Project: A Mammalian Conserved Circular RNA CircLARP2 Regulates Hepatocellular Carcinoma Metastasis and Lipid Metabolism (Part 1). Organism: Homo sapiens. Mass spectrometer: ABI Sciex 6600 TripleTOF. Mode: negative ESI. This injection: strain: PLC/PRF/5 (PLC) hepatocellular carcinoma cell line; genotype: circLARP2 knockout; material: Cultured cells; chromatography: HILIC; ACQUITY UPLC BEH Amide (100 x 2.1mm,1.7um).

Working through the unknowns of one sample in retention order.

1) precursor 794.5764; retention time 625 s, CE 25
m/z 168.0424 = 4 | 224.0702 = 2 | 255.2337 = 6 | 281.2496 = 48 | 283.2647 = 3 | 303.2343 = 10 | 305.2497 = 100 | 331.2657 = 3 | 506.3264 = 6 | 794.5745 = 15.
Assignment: Main product ions: 506.3264 C25H49NO7P-, 305.2497 C20H33O2-, 303.2343 C20H31O2-, 281.2496 C18H33O2-. Ion C45H81NO8P-, likely [M-H]- of C45H82NO8P; structure open. Likely class: Glycerophospholipids.
Candidates for C45H82NO8P [M-H]-, with the chance of each: PE-NMe2(20:3(5Z,8Z,11Z)/18:1(11Z)), CCCCCCC=CCCCCCCCCCC(=O)OC(COC(=O)CCCC=CCC=CCC=CCCCCCCCC)COP(=O)(O)OCCN(C)C 20%; PE-NMe2(18:1(11Z)/20:3(8Z,11Z,14Z)), CCCCCC=CCC=CCC=CCCCCCCC(=O)OC(COC(=O)CCCCCCCCCC=CCCCCCC)COP(=O)(O)OCCN(C)C 16%; something else 64%

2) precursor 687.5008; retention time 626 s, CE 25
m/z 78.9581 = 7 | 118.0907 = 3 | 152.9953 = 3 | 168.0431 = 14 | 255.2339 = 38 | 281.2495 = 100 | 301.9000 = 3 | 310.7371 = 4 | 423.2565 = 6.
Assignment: Fragment formulas: 281.2495 C18H33O2-, 255.2339 C16H31O2-. Tentatively CCCCCCC=CCCCCCCCCCC(=O)OC(COC(=O)CCCCCCCCCCCCCCC)COP(=O)(O)OC or a related isomer (C38H73O8P, [M-H]-). Likely class: Glycerophospholipids.
Candidates for C38H73O8P [M-H]-, with the chance of each: CCCCCCC=CCCCCCCCCCC(=O)OC(COC(=O)CCCCCCCCCCCCCCC)COP(=O)(O)OC 57%; CCCCCCCCC=CCCCCCCCC(=O)OCC(COP(=O)(O)OC)OC(=O)CCCCCCCCCCCCCCC (in silico) 5%; something else 38%

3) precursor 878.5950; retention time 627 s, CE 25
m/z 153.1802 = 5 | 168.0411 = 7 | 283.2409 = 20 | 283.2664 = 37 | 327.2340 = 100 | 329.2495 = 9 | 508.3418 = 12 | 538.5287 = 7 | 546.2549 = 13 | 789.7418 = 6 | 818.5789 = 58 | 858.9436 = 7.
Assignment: Tentatively the lipid PC 40:6 (C48H84NO8P, [M+HCOO]-).

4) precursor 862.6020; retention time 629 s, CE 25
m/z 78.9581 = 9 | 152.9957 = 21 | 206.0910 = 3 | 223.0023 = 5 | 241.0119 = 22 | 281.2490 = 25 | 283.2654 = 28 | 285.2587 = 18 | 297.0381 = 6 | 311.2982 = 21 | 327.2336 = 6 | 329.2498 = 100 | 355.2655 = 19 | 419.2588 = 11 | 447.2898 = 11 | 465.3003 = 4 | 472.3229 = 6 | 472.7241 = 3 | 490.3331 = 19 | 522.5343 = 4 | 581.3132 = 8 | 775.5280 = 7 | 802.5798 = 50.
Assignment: Neutral losses: C2H4O2 to 802.5798. Ion C49H85NO9P-, likely [M+HCOO]- of C48H84NO7P; structure open. Likely class: Glycerophospholipids. This scan alone may not settle the call.

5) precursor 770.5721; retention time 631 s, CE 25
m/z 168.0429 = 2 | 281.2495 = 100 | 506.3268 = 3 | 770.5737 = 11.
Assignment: Ion C43H81NO8P-, likely [M-H]- of C43H82NO8P; structure open. Likely class: Glycerophospholipids.
Candidates for C43H82NO8P [M-H]-, with the chance of each: PE-NMe2(18:1(11Z)/18:1(9Z)), CCCCCCC=CCCCCCCCCCC(=O)OCC(COP(=O)(O)OCCN(C)C)OC(=O)CCCCCCCC=CCCCCCCCC 11%; something else 89%

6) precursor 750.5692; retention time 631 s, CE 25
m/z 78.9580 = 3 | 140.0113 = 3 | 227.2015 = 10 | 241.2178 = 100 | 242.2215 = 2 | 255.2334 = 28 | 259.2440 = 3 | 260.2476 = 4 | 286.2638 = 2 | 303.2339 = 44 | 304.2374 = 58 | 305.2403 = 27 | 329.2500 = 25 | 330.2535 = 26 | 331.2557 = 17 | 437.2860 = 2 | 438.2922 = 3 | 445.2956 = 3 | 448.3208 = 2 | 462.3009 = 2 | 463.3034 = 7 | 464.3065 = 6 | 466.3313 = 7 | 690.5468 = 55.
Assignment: Neutral losses: C2H4O2 to 690.5468. Assigned ions: 690.5468 C38H77NO7P-, 303.2339 C20H31O2-, 255.2334 C16H31O2-, 241.2178 C15H29O2-. Tentatively the lipid PC O-31:0 (C39H80NO7P, [M+HCOO]-). The spectrum may be mixed.

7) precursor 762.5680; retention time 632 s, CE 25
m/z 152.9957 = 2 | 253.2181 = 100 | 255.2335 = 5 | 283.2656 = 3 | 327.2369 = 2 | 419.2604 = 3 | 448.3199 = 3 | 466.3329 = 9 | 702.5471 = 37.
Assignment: Neutral losses: C2H4O2 to 702.5471. Tentatively the lipid PC O-32:1 (C40H80NO7P, [M+HCOO]-).

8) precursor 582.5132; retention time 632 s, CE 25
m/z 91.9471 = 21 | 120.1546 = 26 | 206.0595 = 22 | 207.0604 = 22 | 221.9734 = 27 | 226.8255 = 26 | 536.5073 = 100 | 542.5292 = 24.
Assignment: Neutral losses: CH2O2 to 536.5073. Best ion formula, uncertain: C35H68NO5-. Some main peaks are unassigned, so the spectrum may be mixed.

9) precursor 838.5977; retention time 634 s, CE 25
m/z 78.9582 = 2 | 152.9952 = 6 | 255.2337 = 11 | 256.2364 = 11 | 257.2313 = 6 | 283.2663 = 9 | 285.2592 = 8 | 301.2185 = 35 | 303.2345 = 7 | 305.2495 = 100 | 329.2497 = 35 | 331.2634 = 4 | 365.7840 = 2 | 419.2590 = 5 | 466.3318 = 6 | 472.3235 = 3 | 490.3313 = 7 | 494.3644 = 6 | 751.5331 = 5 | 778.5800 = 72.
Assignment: Likely the lipid PC O-38:5 (C46H84NO7P, [M+HCOO]-).

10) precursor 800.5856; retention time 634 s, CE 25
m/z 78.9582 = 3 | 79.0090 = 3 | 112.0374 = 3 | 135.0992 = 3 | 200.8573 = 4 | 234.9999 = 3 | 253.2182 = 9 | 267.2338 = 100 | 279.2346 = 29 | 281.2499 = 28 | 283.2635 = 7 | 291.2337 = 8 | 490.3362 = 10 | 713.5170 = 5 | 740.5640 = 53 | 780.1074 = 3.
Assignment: Neutral losses: C2H4O2 to 740.5640. Assigned ions: 740.5640 C42H79NO7P-, 281.2499 C18H33O2-, 279.2346 C18H31O2-, 267.2338 C17H31O2-. Best ion formula, uncertain: C44H83NO9P-.

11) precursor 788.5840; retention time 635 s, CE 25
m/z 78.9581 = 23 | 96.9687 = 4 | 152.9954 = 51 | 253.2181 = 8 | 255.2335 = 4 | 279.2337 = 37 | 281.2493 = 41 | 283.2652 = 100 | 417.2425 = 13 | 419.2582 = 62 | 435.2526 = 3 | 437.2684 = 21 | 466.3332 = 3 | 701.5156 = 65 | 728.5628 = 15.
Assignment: Assigned ions: 701.5156 C39H74O8P-, 419.2582 C21H40O6P-, 283.2652 C18H35O2-. Best ion formula, uncertain: C43H83NO9P-. Likely class: Glycerophospholipids. The spectrum may be mixed.

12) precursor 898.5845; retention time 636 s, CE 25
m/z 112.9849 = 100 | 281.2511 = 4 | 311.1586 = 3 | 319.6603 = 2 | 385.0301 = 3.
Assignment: Composition C46H86NNaO12P-; not identified further. This ion alone may not settle the call.

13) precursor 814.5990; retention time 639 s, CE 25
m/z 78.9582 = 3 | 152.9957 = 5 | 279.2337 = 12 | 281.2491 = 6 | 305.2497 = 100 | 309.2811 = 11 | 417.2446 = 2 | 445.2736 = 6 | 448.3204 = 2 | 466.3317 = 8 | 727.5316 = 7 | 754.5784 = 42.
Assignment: Neutral losses: C2H4O2 to 754.5784. Assigned ions: 754.5784 C43H81NO7P-, 727.5316 C41H76O8P-, 466.3317 C23H49NO6P-, 309.2811 C20H37O2-, 305.2497 C20H33O2-, 279.2337 C18H31O2-. Tentatively the lipid PC O-36:3 (C44H84NO7P, [M+HCOO]-).

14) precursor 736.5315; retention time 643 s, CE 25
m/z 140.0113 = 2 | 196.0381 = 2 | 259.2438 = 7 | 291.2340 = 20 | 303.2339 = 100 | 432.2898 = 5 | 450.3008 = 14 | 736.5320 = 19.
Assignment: Peaks explained: 450.3008 C22H45NO6P-, 303.2339 C20H31O2-, 291.2340 C19H31O2-, 259.2438 C19H31-. Best ion formula, uncertain: C42H75NO7P-.

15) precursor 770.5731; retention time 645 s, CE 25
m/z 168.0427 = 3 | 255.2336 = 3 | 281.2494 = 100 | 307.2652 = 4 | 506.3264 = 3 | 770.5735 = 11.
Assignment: Ion C43H81NO8P-, likely [M-H]- of C43H82NO8P; structure open. Likely class: Glycerophospholipids.
Candidates for C43H82NO8P [M-H]-, with the chance of each: PE-NMe2(18:1(11Z)/18:1(9Z)), CCCCCCC=CCCCCCCCCCC(=O)OCC(COP(=O)(O)OCCN(C)C)OC(=O)CCCCCCCC=CCCCCCCCC 11%; something else 89%

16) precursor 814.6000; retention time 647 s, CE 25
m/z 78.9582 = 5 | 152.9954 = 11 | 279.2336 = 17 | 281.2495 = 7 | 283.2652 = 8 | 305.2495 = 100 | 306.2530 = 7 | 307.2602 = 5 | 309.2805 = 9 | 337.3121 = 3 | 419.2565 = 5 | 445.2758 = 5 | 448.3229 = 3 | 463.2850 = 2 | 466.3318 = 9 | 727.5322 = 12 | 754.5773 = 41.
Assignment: Neutral losses: C2H4O2 to 754.5773. Assigned ions: 754.5773 C43H81NO7P-, 305.2495 C20H33O2-. Tentatively the lipid PC O-36:3 (C44H84NO7P, [M+HCOO]-).

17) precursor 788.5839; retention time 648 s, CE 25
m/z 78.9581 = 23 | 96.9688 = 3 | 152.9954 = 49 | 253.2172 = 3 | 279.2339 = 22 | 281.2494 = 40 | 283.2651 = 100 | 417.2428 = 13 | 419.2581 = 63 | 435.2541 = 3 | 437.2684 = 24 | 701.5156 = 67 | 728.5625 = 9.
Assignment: Fragment formulas: 701.5156 C39H74O8P-, 419.2581 C21H40O6P-, 283.2651 C18H35O2-, 152.9954 C3H6O5P-. Best ion formula, uncertain: C43H83NO9P-. Likely class: Glycerophospholipids. The spectrum may be mixed.

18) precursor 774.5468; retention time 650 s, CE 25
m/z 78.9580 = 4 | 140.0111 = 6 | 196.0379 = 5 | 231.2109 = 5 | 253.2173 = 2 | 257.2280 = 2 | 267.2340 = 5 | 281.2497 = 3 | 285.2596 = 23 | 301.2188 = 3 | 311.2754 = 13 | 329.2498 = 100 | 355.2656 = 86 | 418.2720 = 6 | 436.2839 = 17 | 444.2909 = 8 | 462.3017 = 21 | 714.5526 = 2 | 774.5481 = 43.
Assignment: Main product ions: 355.2656 C24H35O2-, 329.2498 C22H33O2-, 285.2596 C21H33-. Ion C45H77NO7P-, likely [M-H]- of C45H78NO7P; structure open. Likely class: Glycerophospholipids.

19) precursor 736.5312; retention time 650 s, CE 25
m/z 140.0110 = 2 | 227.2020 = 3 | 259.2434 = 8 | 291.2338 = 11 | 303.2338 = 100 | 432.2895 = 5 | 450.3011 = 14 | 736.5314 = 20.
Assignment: Main product ions: 450.3011 C22H45NO6P-, 432.2895 C22H43NO5P-, 303.2338 C20H31O2-, 291.2338 C19H31O2-, 259.2434 C19H31-. Best ion formula, uncertain: C42H75NO7P-.
